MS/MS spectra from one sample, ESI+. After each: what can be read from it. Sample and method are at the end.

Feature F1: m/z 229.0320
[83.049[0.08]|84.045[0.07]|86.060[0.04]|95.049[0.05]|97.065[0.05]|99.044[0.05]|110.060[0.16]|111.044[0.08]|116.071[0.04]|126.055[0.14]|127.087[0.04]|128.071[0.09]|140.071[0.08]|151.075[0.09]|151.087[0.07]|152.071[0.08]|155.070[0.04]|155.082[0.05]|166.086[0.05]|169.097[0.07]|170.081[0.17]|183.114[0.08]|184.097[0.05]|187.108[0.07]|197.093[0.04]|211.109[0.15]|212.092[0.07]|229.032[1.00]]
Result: Composition C7H10NaO7+; not identified further. Another ion of the same compound would help confirm this. Elutes at 85 s.

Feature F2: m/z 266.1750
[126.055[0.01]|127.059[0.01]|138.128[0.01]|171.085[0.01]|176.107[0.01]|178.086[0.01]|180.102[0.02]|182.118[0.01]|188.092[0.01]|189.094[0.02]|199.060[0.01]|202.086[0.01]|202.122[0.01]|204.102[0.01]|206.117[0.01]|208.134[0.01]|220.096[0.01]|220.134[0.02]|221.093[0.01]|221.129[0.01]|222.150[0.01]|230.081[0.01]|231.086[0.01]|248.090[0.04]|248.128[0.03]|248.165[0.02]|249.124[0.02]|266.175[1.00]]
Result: Composition C15H24NO3+; not identified further. Elutes at 88 s.

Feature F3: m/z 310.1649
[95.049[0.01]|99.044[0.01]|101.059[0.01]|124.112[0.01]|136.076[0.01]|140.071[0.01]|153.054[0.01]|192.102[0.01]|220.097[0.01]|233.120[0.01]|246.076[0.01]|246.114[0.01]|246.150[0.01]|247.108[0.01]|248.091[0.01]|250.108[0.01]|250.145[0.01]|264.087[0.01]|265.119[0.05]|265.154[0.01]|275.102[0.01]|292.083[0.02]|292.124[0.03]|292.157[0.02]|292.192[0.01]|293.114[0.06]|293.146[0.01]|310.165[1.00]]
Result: Best ion formula, uncertain: C16H24NO5+. Elutes at 88 s.

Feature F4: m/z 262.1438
[97.065[0.01] "C6H9O+ loss of C9H11NO2"|98.060[0.01] "C5H8NO+ loss of C10H12O2"|110.060[0.01] "C6H8NO+ loss of C9H12O2"|111.044[0.01] "C6H7O2+ loss of C9H13NO"|124.076[0.01] "C7H10NO+ loss of C8H10O2"|125.060[0.01] "C7H9O2+ loss of C8H11NO"|126.055[0.01] "C6H8NO2+ loss of C9H12O"|142.050[0.01] "C6H8NO3+ loss of C9H12"|142.087[0.01] "C7H12NO2+ loss of C8H8O"|146.096[0.01] "C10H12N+ loss of C5H8O3"|152.071[0.01] "C8H10NO2+ loss of C7H10O"|188.108[0.01] "C12H14NO+ loss of C3H6O2"|192.102[0.01] "C11H14NO2+ loss of C4H6O"|198.127[0.01] "C14H16N+ loss of CH2O2 + H2O"|202.086[0.01] "C12H12NO2+ loss of C3H8O"|202.123[0.01] "C13H16NO+ loss of C2H4O2"|209.081[0.01]|216.101[0.01]|216.121[0.01]|216.137[0.01]|217.135[0.01]|218.116[0.01]|218.154[0.01] "C14H20NO+ loss of CO2"|226.124[0.01]|244.098[0.01]|244.135[0.03]|245.129[0.01]|262.144[1.00] "C15H20NO3+ precursor"]
Result: Composition C15H20NO3+; not identified further. Elutes at 92 s.

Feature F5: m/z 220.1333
[82.066[0.02] "C5H8N+ loss of C8H10O2"|83.049[0.03] "C5H7O+ loss of C8H11NO"|84.045[0.09] "C4H6NO+ loss of C9H12O"|86.060[0.01] "C4H8NO+ loss of C9H10O"|90.055[0.02] "C3H8NO2+ loss of C10H10"|98.060[0.01] "C5H8NO+ loss of C8H10O"|99.044[0.01] "C5H7O2+ loss of C8H11N"|100.076[0.01] "C5H10NO+ loss of C8H8O"|110.060[0.03] "C6H8NO+ loss of C7H10O"|111.044[0.09] "C6H7O2+ loss of C7H11N"|112.076[0.01] "C6H10NO+ loss of C7H8O"|113.060[0.02] "C6H9O2+ loss of C7H9N"|118.086[0.02] "C5H12NO2+ loss of C8H6"|126.055[0.17] "C6H8NO2+ loss of C7H10"|128.071[0.11] "C6H10NO2+ loss of C7H8"|142.086[0.01] "C7H12NO2+ loss of C6H6"|146.081[0.01]|152.071[0.02] "C8H10NO2+ loss of C5H8"|156.065[0.01]|170.081[0.16]|174.091[0.01] "C11H12NO+ loss of C2H6O"|174.127[0.02] "C12H16N+ loss of CH2O2"|175.086[0.01]|188.092[0.07]|189.066[0.01]|202.123[0.03] "C13H16NO+ loss of H2O"|205.159[0.05]|220.133[1.00] "C13H18NO2+ precursor"]
Result: Likely formula C13H17NO2 ([M+H]+, ion C13H18NO2+). Elutes at 93 s.

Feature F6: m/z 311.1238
[110.060[0.06] "C6H8NO+"|122.060[0.05] "C7H8NO+ loss of C7H11NO5"|124.076[0.11] "C7H10NO+ loss of C7H9NO5"|126.055[0.07] "C6H8NO2+ loss of C8H11NO4"|136.076[0.15] "C8H10NO+ loss of C6H9NO5"|153.102[0.11] "C8H13N2O+ loss of C6H6O5"|176.107[0.05] "C11H14NO+ loss of C3H5NO5"|178.086[0.05] "C10H12NO2+ loss of C4H7NO4"|190.086[0.06] "C11H12NO2+ loss of C3H7NO4"|204.102[0.07] "C12H14NO2+ loss of C2H5NO4"|220.096[0.07] "C12H14NO3+ loss of C2H5NO3"|247.110[0.12]|248.092[0.12] "C13H14NO4+ loss of CH5NO2"|249.123[0.10] "C13H17N2O3+ loss of CH2O3"|250.108[0.08] "C13H16NO4+ loss of CH3NO2"|251.103[0.08] "C12H15N2O4+ loss of C2H4O2"|265.119[0.20] "C13H17N2O4+ loss of CH2O2"|266.105[0.08]|266.148[0.07]|267.135[0.06] "C13H19N2O4+ loss of CO2"|275.103[0.12] "C14H15N2O4+ loss of 2 H2O"|275.139[0.08]|276.089[0.07]|293.113[0.64] "C14H17N2O5+ loss of H2O"|293.151[0.16]|294.096[0.20]|294.143[0.11]|311.124[1.00] "C14H19N2O6+ precursor"]
Result: Likely formula C14H18N2O6 ([M+H]+, ion C14H19N2O6+). Elutes at 97 s.

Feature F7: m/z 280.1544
[111.044[0.01] "C6H7O2+ loss of C9H15NO2"|120.081[0.01] "C8H10N+ loss of C7H12O4"|134.096[0.02] "C9H12N+ loss of C6H10O4"|139.039[0.01] "C7H7O3+ loss of C8H15NO"|149.023[0.01] "C8H5O3+ loss of C7H17NO"|150.027[0.01]|150.092[0.01] "C9H12NO+ loss of C6H10O3"|174.092[0.01] "C11H12NO+ loss of C4H10O3"|176.107[0.01] "C11H14NO+ loss of C4H8O3"|182.118[0.01] "C10H16NO2+ loss of C5H6O2"|192.102[0.01] "C11H14NO2+ loss of C4H8O2"|194.117[0.01] "C11H16NO2+ loss of C4H6O2"|206.082[0.01] "C11H12NO3+ loss of C4H10O"|206.117[0.01]|216.103[0.01] "C13H14NO2+ loss of C2H8O2"|216.139[0.01] "C14H18NO+ loss of CH2O2 + H2O"|218.118[0.01] "C13H16NO2+ loss of C2H6O2"|220.098[0.01] "C12H14NO3+ loss of C3H8O"|220.133[0.01] "C13H18NO2+ loss of C2H4O2"|234.113[0.01] "C13H16NO3+ loss of C2H6O"|234.149[0.02] "C14H20NO2+ loss of CH2O2"|235.107[0.01]|244.097[0.01]|262.105[0.03]|262.146[0.02]|262.180[0.01]|263.103[0.01]|280.155[1.00] "C15H22NO4+ precursor"]
Result: Composition C15H22NO4+; not identified further. Elutes at 98 s.

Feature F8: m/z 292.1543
[96.081[0.01] "C6H10N+ loss of C10H12O4"|109.065[0.01] "C7H9O+ loss of C9H13NO3"|111.044[0.01] "C6H7O2+ loss of C10H15NO2"|139.076[0.01] "C8H11O2+ loss of C8H11NO2"|162.091[0.01] "C10H12NO+ loss of C6H10O3"|176.143[0.01] "C12H18N+ loss of C4H4O4"|192.103[0.01] "C11H14NO2+ loss of C5H8O2"|206.118[0.02] "C12H16NO2+ loss of C4H6O2"|214.085[0.01]|228.103[0.01] "C14H14NO2+ loss of C2H8O2"|230.118[0.01] "C14H16NO2+ loss of C2H6O2"|230.155[0.01] "C15H20NO+ loss of CH2O3"|232.134[0.01] "C14H18NO2+ loss of C2H4O2"|239.092[0.01]|246.113[0.02] "C14H16NO3+ loss of C2H6O"|246.150[0.02] "C15H20NO2+ loss of CH2O2"|247.108[0.01]|256.097[0.01]|256.135[0.01]|257.066[0.01]|257.101[0.01]|274.077[0.01]|274.107[0.03]|274.145[0.04]|274.181[0.01]|275.104[0.02]|275.141[0.01]|292.155[1.00] "C16H22NO4+ precursor"]
Result: Composition C16H22NO4+; not identified further. Elutes at 100 s.

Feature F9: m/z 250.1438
[98.060[0.02] "C5H8NO+ loss of C9H12O2"|126.055[0.04] "C6H8NO2+ loss of C8H12O"|140.070[0.01] "C7H10NO2+ loss of C7H10O"|141.055[0.01] "C7H9O3+ loss of C7H11N"|154.086[0.01] "C8H12NO2+ loss of C6H8O"|158.081[0.01] "C7H12NO3+ loss of C7H8"|160.112[0.01] "C11H14N+ loss of C3H6O3"|168.065[0.01] "C8H10NO3+ loss of C6H10"|176.071[0.01] "C10H10NO2+ loss of C4H10O"|176.106[0.03] "C11H14NO+ loss of C3H6O2"|182.081[0.01] "C9H12NO3+ loss of C5H8"|188.107[0.01] "C12H14NO+ loss of C2H6O2"|190.087[0.01] "C11H12NO2+ loss of C3H8O"|190.122[0.02] "C12H16NO+ loss of C2H4O2"|200.071[0.02]|200.091[0.02]|204.102[0.03] "C12H14NO2+ loss of C2H6O"|204.139[0.01] "C13H18NO+ loss of CH2O2"|206.118[0.02] "C12H16NO2+ loss of C2H4O"|218.081[0.01]|218.102[0.01]|222.112[0.01] "C12H16NO3+ loss of C2H4"|232.096[0.06]|232.115[0.01]|232.134[0.05] "C14H18NO2+ loss of H2O"|232.171[0.01]|233.097[0.01]|250.144[1.00] "C14H20NO3+ precursor"]
Result: Composition C14H20NO3+; not identified further. Elutes at 104 s.

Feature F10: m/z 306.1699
[96.081[0.01] "C6H10N+"|109.065[0.01] "C7H9O+ loss of C10H15NO3"|110.060[0.01] "C6H8NO+ loss of C11H16O3"|111.044[0.01] "C6H7O2+ loss of C11H17NO2"|126.055[0.01] "C6H8NO2+ loss of C11H16O2"|130.086[0.01] "C6H12NO2+ loss of C11H12O2"|179.070[0.01] "C10H11O3+ loss of C7H13NO"|206.118[0.01] "C12H16NO2+ loss of C5H8O2"|207.102[0.01] "C12H15O3+ loss of C5H9NO"|225.076[0.01]|229.118[0.01]|242.118[0.01] "C15H16NO2+ loss of C2H8O2"|243.086[0.01]|243.135[0.02]|244.133[0.01] "C15H18NO2+ loss of C2H6O2"|246.149[0.01] "C15H20NO2+ loss of C2H4O2"|247.074[0.01]|253.069[0.01]|253.107[0.01]|261.123[0.01]|271.080[0.02]|271.116[0.01]|274.145[0.01] "C16H20NO3+ loss of CH4O"|288.093[0.01]|288.126[0.03]|288.159[0.02] "C17H22NO3+ loss of H2O"|289.120[0.01]|306.170[1.00] "C17H24NO4+ precursor"]
Result: Best ion formula, uncertain: C17H24NO4+. Elutes at 106 s.

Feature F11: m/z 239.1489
[89.060[1.00] "C4H9O2+ (*CCOCCO)"|126.091[0.06]|133.086[0.43] "C6H13O3+ (*CCOCCOCCO)"|221.094[0.05]|221.128[0.04]]
Result: [M+H]+ of C10H22O6, probably pentaethylene glycol, OCCOCCOCCOCCOCCO. Elutes at 106 s.
Possible structures for C10H22O6 [M+H]+ (probability): pentaethylene glycol, OCCOCCOCCOCCOCCO (0.83); other (0.17)

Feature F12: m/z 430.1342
[187.075[0.16] "C12H11O2+"|215.107[0.17] "C14H15O2+"|217.086[0.16] "C13H13O3+"|229.086[0.15] "C14H13O3+"|241.086[0.16] "C15H13O3+ loss of C3H11NO8"|243.102[0.18] "C15H15O3+ loss of C3H9NO8"|257.081[0.27] "C15H13O4+ loss of C3H11NO7"|259.096[0.28] "C15H15O4+ loss of C3H9NO7"|269.081[0.17] "C16H13O4+ loss of C2H11NO7"|275.091[0.25] "C15H15O5+ loss of C3H9NO6"|285.076[0.23] "C16H13O5+ loss of C2H11NO6"|285.112[0.20] "C17H17O4+ loss of CH7NO7"|287.092[0.21] "C16H15O5+ loss of C2H9NO6"|303.087[0.41] "C16H15O6+ loss of C2H9NO5"|313.108[0.23]|321.098[0.23] "C16H17O7+ loss of C2H7NO4"|331.081[0.52] "C17H15O7+ loss of CH9NO4"|331.118[0.38]|349.093[0.62] "C17H17O8+ loss of CH7NO3"|349.129[0.22]|359.076[0.25] "C18H15O8+ loss of H9NO3"|359.114[0.36]|367.103[0.44] "C17H19O9+ loss of CH5NO2"|377.083[0.83]|377.128[0.50]|395.092[1.00]|395.137[0.47]|413.103[0.56]]
Result: Likely formula C18H20O11 ([M+NH4]+, ion C18H24NO11+). Elutes at 108 s.

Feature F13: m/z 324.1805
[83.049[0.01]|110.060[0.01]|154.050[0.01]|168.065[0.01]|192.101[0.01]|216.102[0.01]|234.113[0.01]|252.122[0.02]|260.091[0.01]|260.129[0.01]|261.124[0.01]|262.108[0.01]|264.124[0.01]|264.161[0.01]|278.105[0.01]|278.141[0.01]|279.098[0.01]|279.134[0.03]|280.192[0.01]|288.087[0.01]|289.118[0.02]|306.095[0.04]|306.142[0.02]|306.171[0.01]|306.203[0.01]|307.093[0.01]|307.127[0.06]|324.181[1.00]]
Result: Best ion formula, uncertain: C17H26NO5+. Another ion of the same compound would help confirm this. Elutes at 109 s.

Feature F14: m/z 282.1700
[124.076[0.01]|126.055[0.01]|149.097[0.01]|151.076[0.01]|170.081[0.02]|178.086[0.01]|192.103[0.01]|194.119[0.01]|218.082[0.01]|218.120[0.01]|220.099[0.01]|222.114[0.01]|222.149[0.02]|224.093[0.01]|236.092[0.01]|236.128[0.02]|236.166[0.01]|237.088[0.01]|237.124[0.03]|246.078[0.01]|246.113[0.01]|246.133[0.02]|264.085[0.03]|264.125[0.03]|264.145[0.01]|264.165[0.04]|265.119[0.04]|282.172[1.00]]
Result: Likely formula C15H23NO4 ([M+H]+, ion C15H24NO4+). Elutes at 110 s.

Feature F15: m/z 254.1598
[77.060[0.12] "C3H9O2+ loss of C7H15NO4"|87.044[0.93] "C4H7O2+ loss of C6H17NO4"|89.060[0.14] "C4H9O2+ loss of C6H15NO4"|103.039[0.41] "C4H7O3+ loss of C6H17NO3"|131.070[0.11] "C6H11O3+ loss of C4H13NO3"|136.076[0.11]|155.034[0.12]|163.097[0.95] "C7H15O4+ loss of C3H9NO2"|164.107[0.15] "C10H14NO+ loss of H10O5"|180.102[0.13]|190.084[0.28]|191.092[0.34] "C8H15O5+ loss of C2H9NO"|194.082[0.14]|194.118[0.18]|194.154[0.19]|196.133[0.11]|208.096[0.24]|208.133[0.20]|209.102[1.00] "C8H17O6+ loss of C2H7N"|209.128[0.24]|210.149[0.12]|218.082[0.19]|218.117[0.11]|236.054[0.11]|236.091[0.94]|236.126[0.38]|236.164[0.48]|237.124[0.50]]
Result: Likely formula C10H20O6 ([M+NH4]+, ion C10H24NO6+). Elutes at 111 s.

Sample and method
Source given for the study: Ocean Environmental Samples
Mass spectrometer: Q Exactive
Sample: method: Q Exactive
Project: 220420 EcoHABMBARI0421 EnvMetabOrbi
Keywords: Ocean
Repository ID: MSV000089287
